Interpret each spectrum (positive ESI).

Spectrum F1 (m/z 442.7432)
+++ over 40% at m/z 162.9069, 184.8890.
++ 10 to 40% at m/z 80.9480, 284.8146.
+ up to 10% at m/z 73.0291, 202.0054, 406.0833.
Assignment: Reads as inorganic or metal-containing ion. Estimated probability 0.80. It comes off at 338 s.

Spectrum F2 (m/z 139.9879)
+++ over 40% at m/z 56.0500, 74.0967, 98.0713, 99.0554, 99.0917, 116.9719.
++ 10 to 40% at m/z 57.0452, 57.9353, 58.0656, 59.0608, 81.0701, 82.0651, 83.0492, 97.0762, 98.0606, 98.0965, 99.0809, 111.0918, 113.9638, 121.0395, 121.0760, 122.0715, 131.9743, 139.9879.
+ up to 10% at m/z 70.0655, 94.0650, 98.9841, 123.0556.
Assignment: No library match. No confident formula. It comes off at 347 s.

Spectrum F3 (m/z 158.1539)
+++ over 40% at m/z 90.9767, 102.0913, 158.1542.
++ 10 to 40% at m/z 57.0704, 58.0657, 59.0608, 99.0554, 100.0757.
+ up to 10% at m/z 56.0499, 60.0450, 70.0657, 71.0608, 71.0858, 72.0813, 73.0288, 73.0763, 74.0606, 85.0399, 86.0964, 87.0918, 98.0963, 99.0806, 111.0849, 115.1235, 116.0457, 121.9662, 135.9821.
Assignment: Ion formula C9H20NO+; adduct and structure open. It comes off at 346 s.

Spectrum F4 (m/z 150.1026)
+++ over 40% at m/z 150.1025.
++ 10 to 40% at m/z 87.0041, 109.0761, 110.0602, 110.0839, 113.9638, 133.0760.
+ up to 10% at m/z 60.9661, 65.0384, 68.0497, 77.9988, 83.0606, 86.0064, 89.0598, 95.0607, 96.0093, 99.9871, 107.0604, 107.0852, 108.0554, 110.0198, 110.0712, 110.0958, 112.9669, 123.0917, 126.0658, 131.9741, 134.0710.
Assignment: Ion formula C8H12N3+; adduct and structure open. A better scan would help confirm this. Estimated probability 0.98. It comes off at 336 s.
Annotated peaks: m/z 68.0497 C4H6N+ | m/z 83.0606 C4H7N2+ | m/z 107.0604 C6H7N2+ | m/z 108.0554 C5H6N3+ | m/z 109.0761 C6H9N2+ | m/z 110.0712 C5H8N3+ | m/z 110.0958 C7H12N+ | m/z 123.0917 C7H11N2+ | m/z 133.0760 C8H9N2+ | m/z 134.0710 C7H8N3+ | m/z 150.1025 C8H12N3+ precursor

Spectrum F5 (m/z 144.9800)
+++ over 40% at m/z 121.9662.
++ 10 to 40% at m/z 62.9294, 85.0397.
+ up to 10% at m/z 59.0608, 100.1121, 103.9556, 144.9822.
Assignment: Reads as inorganic or metal-containing ion. A better scan would help confirm this. Estimated probability 0.77. It comes off at 343 s.

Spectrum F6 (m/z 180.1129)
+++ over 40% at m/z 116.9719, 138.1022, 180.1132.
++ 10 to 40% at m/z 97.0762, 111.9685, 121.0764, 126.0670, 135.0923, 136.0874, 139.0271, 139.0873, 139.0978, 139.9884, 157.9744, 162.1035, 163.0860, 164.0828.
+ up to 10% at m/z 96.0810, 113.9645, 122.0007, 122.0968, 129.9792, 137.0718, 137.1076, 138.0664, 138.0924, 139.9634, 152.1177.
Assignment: Ion formula probably C9H14N3O+. A better scan would help confirm this. Estimated probability 0.73. It comes off at 347 s.
Annotated peaks: m/z 96.0810 C6H10N+ | m/z 97.0762 C5H9N2+ | m/z 121.0764 C7H9N2+ | m/z 122.0968 C8H12N+ | m/z 126.0670 C5H8N3O+ | m/z 135.0923 C8H11N2+ | m/z 136.0874 C7H10N3+ | m/z 137.0718 C7H9N2O+ | m/z 137.1076 C8H13N2+ | m/z 138.0664 C6H8N3O+ | m/z 138.1022 C7H12N3+ | m/z 139.0873 C7H11N2O+ | m/z 152.1177 C8H14N3+ | m/z 162.1035 C9H12N3+ | m/z 163.0860 C9H11N2O+ | m/z 164.0828 C8H10N3O+ | m/z 180.1132 C9H14N3O+ precursor

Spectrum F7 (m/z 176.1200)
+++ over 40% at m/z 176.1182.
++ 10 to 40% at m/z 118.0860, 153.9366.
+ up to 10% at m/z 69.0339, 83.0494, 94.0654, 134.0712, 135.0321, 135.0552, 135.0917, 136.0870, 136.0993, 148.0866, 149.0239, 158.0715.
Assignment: Ion formula probably C10H14N3+. It comes off at 347 s.

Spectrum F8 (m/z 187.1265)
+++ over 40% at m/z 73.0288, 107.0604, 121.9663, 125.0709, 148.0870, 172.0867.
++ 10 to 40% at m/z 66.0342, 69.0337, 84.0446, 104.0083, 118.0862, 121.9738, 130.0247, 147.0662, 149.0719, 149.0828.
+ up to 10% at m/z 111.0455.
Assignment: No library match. No confident formula. It comes off at 335 s.

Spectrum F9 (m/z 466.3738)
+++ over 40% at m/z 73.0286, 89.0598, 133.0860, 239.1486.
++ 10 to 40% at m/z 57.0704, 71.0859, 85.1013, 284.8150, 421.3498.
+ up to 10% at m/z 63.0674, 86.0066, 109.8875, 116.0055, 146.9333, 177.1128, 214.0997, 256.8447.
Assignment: Likely formula C24H48O7 ([M+NH4]+, ion C24H52NO7+). Estimated probability 0.90. It comes off at 333 s.
Annotated peaks: m/z 57.0704 C4H9+ | m/z 71.0859 C5H11+ | m/z 73.0286 C3H5O2+ | m/z 85.1013 C6H13+ | m/z 239.1486 C10H23O6+
Candidates for C24H48O7 [M+NH4]+, with the chance of each: CCCCCCCCCCCCCC(=O)OCCOCCOCCOCCOCCO, p=7% | CCCCCCCCCCCCCOCCOCCOCCOCCOCCOC=O (in silico), p=7% | CCCCCCCCCCCCOCCOCCOCCOCCOCCOC(C)=O, p=4% | something else, p=82%

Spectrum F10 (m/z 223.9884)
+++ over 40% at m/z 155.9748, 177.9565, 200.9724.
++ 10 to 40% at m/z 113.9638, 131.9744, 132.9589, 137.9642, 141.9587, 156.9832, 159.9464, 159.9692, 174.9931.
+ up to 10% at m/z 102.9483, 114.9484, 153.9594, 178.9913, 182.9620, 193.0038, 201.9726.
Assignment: Reads as inorganic or metal-containing ion. Estimated probability 0.80. It comes off at 345 s.

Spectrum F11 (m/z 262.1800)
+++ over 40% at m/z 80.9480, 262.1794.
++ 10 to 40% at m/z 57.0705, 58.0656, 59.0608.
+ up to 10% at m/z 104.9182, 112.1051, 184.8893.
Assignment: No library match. No confident formula. By mass alone: 59.0608 C2H7N2+, 58.0656 C3H8N+, 57.0705 C4H9+. It comes off at 338 s.

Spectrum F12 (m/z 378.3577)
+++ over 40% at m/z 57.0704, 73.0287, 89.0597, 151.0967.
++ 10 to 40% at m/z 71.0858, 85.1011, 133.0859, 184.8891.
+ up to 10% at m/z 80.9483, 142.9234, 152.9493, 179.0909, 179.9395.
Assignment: Tentatively 2-[2-(2-pentadecoxyethoxy)ethoxy]ethanol, CCCCCCCCCCCCCCCOCCOCCOCCO or a related isomer (C21H44O4, [M+NH4]+). Estimated probability 0.70. It comes off at 343 s.
Annotated peaks: m/z 57.0704 C4H9+ | m/z 71.0858 C5H11+ | m/z 73.0287 C3H5O2+ | m/z 85.1011 C6H13+ | m/z 151.0967 C6H15O4+
Candidates for C21H44O4 [M+NH4]+, with the chance of each: 2-[2-(2-pentadecoxyethoxy)ethoxy]ethanol, CCCCCCCCCCCCCCCOCCOCCOCCO, p=70% | something else, p=30%

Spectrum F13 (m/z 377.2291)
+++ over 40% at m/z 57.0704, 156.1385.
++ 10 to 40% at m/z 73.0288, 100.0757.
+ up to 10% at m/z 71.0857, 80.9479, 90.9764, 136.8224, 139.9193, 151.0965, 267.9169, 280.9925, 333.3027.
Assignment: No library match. Tentative formulas, best first: C17H33N2O7+ (score 0.14, explains 70%). By mass alone: 156.1385 C9H18NO+, 73.0288 C3H5O2+, 57.0704 C4H9+. It comes off at 333 s.

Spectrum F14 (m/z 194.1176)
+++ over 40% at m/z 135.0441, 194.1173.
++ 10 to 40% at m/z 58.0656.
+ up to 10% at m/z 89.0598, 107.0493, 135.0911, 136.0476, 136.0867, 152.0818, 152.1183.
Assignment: Likely formula C11H16NO2 ([M]+, ion C11H16NO2+). Estimated probability 0.87. It comes off at 344 s.
Annotated peaks: m/z 58.0656 C3H8N+ | m/z 107.0493 C7H7O+ | m/z 135.0441 C8H7O2+ | m/z 194.1173 C11H16NO2+ precursor
Candidates for C11H16NO2 [M]+, with the chance of each: (4-carboxyphenyl)methyl-trimethylazanium, C[N+](C)(C)Cc1ccc(C(=O)O)cc1, p=57% | (3-carboxyphenyl)methyl-trimethylazanium, C[N+](C)(C)Cc1cccc(C(=O)O)c1, p=6% | something else, p=37%

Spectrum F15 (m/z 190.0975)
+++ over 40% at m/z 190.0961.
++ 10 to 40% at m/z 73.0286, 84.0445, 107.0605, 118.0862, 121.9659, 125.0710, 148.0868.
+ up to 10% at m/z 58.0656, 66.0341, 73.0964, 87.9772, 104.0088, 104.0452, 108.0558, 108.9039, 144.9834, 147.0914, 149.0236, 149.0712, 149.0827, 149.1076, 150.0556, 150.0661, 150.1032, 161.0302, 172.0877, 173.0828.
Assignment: Likely formula C10H11N3O ([M+H]+, ion C10H12N3O+). Estimated probability 0.72. It comes off at 347 s.
Annotated peaks: m/z 66.0341 C4H4N+ | m/z 84.0445 C4H6NO+ | m/z 107.0605 C6H7N2+ | m/z 125.0710 C6H9N2O+ | m/z 147.0914 C9H11N2+ | m/z 148.0868 C8H10N3+ | m/z 149.0712 C8H9N2O+ | m/z 149.0827 C9H11NO+• | m/z 172.0877 C10H10N3+ | m/z 190.0961 C10H12N3O+ precursor
Candidates for C10H11N3O [M+H]+, with the chance of each: Cc1cc(C)n2c(=O)cc(C)nc2n1 (in silico), p=12% | something else, p=88%

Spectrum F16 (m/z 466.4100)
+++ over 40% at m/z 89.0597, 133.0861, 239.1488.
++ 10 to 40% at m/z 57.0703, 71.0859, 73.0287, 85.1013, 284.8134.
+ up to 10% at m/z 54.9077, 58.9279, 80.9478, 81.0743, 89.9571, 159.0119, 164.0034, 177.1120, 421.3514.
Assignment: Tentatively CCCCCCCCCCCCCCCOCCOCCOCCOCCOCCO or a related isomer (C25H52O6, [M+NH4]+). Likely class: Organooxygen compounds. Estimated probability 0.57. It comes off at 340 s.
Annotated peaks: m/z 57.0703 C4H9+ | m/z 71.0859 C5H11+ | m/z 73.0287 C3H5O2+ | m/z 85.1013 C6H13+ | m/z 239.1488 C10H23O6+ | m/z 421.3514 C23H49O6+
Candidates for C25H52O6 [M+NH4]+, with the chance of each: CCCCCCCCCCCCCCCOCCOCCOCCOCCOCCO, p=57% | something else, p=43%

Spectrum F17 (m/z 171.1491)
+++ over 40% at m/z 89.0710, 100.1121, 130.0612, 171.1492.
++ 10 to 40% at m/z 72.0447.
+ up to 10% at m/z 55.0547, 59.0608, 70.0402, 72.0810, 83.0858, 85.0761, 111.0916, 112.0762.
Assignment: Likely formula C9H18N2O ([M+H]+, ion C9H19N2O+). Estimated probability 0.90. It comes off at 345 s.
Annotated peaks: m/z 59.0608 C2H7N2+ | m/z 72.0447 C3H6NO+ | m/z 72.0810 C4H10N+ | m/z 83.0858 C6H11+ | m/z 89.0710 C3H9N2O+ | m/z 100.1121 C6H14N+ | m/z 111.0916 C6H11N2+ | m/z 171.1492 C9H19N2O+ precursor
Candidates for C9H18N2O [M+H]+, with the chance of each: 3-amino-N-cyclohexylpropanamide, NCCC(=O)NC1CCCCC1, p=21% | 3-amino-N-(1-methylcyclopentyl)propanamide, CC1(NC(=O)CCN)CCCC1, p=5% | 2-amino-N-cyclohexylpropanamide, CC(N)C(=O)NC1CCCCC1, p=3% | 3-Cyclohexyl-1,1-dimethylurea, CN(C)C(=O)NC1CCCCC1, p=3% | something else, p=68%

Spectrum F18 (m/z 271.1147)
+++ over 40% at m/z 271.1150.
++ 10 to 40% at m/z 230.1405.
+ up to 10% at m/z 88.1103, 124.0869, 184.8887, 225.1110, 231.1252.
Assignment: Reads as inorganic or metal-containing ion. A better scan would help confirm this. Estimated probability 0.78. It comes off at 342 s.

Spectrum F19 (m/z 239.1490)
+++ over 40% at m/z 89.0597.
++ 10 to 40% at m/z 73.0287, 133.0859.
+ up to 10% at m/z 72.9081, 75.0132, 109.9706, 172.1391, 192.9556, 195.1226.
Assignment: Likely pentaethylene glycol, OCCOCCOCCOCCOCCO (C10H22O6, [M+H]+). Estimated probability 0.88. It comes off at 344 s.
Annotated peaks: m/z 73.0287 C3H5O2+ | m/z 89.0597 C4H9O2+ | m/z 133.0859 C6H13O3+ | m/z 195.1226 C8H19O5+
Candidates for C10H22O6 [M+H]+, with the chance of each: pentaethylene glycol, OCCOCCOCCOCCOCCO, p=88% | something else, p=12%

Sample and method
Acquired on: Q Exactive
Sample: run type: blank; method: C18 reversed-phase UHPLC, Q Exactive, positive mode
Project: EMP 500 Metabolomics
Accession: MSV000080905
